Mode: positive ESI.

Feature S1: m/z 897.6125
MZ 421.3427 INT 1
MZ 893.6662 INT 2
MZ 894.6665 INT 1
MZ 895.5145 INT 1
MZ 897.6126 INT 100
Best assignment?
Tentative composition C44H90NaO16+. Another ion of the same compound would help confirm this. It comes off at 6.9 min.

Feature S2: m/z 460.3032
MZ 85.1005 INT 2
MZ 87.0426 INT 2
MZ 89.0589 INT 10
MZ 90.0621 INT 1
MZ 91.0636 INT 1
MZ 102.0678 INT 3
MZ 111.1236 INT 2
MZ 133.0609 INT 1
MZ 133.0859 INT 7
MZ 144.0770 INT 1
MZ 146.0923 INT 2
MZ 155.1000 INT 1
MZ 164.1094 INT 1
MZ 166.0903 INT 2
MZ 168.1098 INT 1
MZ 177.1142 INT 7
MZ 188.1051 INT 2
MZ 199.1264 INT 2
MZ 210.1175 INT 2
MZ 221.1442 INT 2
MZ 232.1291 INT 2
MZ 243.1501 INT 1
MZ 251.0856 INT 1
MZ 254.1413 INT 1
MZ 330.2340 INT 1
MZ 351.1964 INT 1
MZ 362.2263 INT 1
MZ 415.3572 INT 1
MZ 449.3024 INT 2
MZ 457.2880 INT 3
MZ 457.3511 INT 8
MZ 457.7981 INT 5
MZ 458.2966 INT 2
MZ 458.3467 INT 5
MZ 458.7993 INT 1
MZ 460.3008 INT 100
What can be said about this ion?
Fragments with one fitting formula: 146.0923 C5H12N3O2+, 144.0770 C5H10N3O2+. No formula scored well. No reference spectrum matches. It comes off at 6.9 min.

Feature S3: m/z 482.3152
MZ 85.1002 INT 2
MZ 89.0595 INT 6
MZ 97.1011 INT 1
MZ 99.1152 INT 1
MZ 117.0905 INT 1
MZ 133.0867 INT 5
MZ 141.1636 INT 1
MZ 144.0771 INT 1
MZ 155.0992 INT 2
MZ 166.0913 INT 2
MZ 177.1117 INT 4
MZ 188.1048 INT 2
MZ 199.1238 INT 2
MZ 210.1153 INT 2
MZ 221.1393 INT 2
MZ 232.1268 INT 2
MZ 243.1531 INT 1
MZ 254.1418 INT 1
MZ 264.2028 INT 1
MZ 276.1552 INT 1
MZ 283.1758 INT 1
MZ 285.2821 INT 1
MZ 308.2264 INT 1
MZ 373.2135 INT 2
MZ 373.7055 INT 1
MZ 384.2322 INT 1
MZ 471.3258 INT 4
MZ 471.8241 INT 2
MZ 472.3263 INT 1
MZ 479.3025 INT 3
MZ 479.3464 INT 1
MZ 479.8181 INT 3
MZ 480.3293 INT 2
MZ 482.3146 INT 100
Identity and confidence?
Fragments with one fitting formula: 144.0771 C5H10N3O2+, 141.1636 C10H21+, 133.0867 C6H13O3+, 97.1011 C7H13+, 89.0595 C4H9O2+. No formula scored well. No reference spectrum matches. It comes off at 6.9 min.

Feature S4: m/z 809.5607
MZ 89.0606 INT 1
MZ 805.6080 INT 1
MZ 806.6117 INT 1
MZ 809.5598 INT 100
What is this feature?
Tentative composition C40H82NaO14+. Another ion of the same compound would help confirm this. It comes off at 7.0 min.

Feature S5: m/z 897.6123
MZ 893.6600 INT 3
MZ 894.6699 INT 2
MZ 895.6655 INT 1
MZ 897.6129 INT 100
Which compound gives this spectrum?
Tentative composition C44H90NaO16+. Another ion of the same compound would help confirm this. It comes off at 6.9 min.

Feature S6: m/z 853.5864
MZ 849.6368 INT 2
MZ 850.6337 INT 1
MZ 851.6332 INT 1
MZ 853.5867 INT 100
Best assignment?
Tentative composition C42H86NaO15+. Another ion of the same compound would help confirm this. It comes off at 7.0 min.

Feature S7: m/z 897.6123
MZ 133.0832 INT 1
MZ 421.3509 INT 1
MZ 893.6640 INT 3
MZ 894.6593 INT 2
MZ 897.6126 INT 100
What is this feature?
Tentative composition C44H90NaO16+. Another ion of the same compound would help confirm this. It comes off at 7.0 min.

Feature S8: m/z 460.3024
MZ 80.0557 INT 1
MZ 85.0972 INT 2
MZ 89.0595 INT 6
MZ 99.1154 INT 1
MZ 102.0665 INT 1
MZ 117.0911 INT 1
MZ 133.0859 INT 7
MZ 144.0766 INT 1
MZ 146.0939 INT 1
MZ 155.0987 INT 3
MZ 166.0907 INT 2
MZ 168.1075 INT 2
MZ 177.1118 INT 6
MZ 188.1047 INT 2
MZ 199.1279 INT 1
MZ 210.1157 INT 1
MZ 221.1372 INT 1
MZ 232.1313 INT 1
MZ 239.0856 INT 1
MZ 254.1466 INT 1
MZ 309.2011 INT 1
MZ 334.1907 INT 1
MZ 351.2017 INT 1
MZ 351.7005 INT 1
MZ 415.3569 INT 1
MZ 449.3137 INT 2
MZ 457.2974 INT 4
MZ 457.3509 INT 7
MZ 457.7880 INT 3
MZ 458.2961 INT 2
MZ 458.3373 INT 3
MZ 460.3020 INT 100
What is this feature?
Fragments with one fitting formula: 144.0766 C5H10N3O2+, 117.0911 C6H13O2+, 102.0665 C3H8N3O+, 89.0595 C4H9O2+. No formula scored well. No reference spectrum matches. It comes off at 6.9 min.
